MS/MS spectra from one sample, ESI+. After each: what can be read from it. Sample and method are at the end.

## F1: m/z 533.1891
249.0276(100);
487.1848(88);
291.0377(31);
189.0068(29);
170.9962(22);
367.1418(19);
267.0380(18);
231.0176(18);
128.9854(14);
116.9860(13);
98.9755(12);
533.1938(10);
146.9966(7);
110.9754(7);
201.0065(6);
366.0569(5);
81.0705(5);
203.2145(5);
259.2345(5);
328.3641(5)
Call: Mass differences fit CH2O2 to 487.1848. Small ions: 81.0705 C6H9+. Eluted at 132 s.

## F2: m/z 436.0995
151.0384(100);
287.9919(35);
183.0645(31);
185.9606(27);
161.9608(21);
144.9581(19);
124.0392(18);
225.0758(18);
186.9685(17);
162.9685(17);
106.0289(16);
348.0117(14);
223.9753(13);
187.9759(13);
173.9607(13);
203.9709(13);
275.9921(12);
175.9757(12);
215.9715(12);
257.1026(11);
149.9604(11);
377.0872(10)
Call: Reads as calcium adduct ion (CaC15H23N3O8Na+). Eluted at 71 s.

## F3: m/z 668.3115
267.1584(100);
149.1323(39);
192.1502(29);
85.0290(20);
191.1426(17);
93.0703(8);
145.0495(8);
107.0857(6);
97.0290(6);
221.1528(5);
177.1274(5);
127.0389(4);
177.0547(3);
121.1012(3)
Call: Small ions: 149.1323 C11H17+, 107.0857 C8H11+, 97.0290 C5H5O2+, 93.0703 C7H9+, 85.0290 C4H5O2+. Candidate ion formulas, none certain: C29H50NO16+, score 0.27; C33H50NO11S+, score 0.12. Eluted at 120 s.

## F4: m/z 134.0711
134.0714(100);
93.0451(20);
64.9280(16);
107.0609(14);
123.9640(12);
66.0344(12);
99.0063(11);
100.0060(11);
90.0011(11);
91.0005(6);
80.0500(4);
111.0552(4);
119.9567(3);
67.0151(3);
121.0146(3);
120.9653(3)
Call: Composition C7H8N3+; not identified further. Eluted at 466 s.

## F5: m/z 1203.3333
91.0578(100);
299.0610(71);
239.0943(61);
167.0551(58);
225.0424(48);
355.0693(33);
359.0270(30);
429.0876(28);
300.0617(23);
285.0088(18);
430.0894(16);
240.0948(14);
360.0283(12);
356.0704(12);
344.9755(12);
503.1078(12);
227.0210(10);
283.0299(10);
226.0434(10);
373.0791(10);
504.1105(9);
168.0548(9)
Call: Likely siloxane background ion. Eluted at 481 s.

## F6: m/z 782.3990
85.0288(100) C4H5O2+;
145.0491(84) C6H9O4+;
73.0289(76) C3H5O2+;
400.2158(71);
97.0287(63) C5H5O2+;
133.0494(43) C5H9O4+;
115.0390(38) C5H7O3+;
127.0385(37) C6H7O3+;
295.1013(37) C11H19O9+;
163.0595(33) C6H11O5+;
251.1479(21);
259.0797(20);
61.0292(17) C2H5O2+;
69.0340(15) C4H5O+;
57.0342(13) C3H5O+;
91.0391(9) C3H7O3+;
241.0703(8) C11H13O6+;
223.0598(8) C11H11O5+;
99.0440(7) C5H7O2+;
87.0450(6) C4H7O2+;
91.9618(5);
369.3673(5)
Call: C32H64NO20+; most likely C16H30O10 as [2M+NH4]+. No structure assigned. This ion alone may not settle the call. Eluted at 71 s.

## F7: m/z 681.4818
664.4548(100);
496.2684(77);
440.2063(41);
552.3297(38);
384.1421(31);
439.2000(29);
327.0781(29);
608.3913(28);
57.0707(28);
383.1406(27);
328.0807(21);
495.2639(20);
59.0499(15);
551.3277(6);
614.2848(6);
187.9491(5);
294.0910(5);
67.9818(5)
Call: Tentative composition C42H67NO4P+. The selected precursor is its M+1 isotope peak. Eluted at 482 s.

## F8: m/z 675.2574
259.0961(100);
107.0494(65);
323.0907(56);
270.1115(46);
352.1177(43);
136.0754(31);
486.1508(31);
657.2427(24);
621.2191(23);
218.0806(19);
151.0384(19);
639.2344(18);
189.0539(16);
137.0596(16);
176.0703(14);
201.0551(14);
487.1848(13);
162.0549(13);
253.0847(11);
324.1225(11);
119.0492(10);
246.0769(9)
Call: Mass differences fit 2 H2O to 639.2344. Eluted at 95 s.

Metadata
Species: Solanum tuberosum
MS platform: Orbitrap
Extract: methanol with 1% acetic acid
Material: tuber skin (periderm)
Tags: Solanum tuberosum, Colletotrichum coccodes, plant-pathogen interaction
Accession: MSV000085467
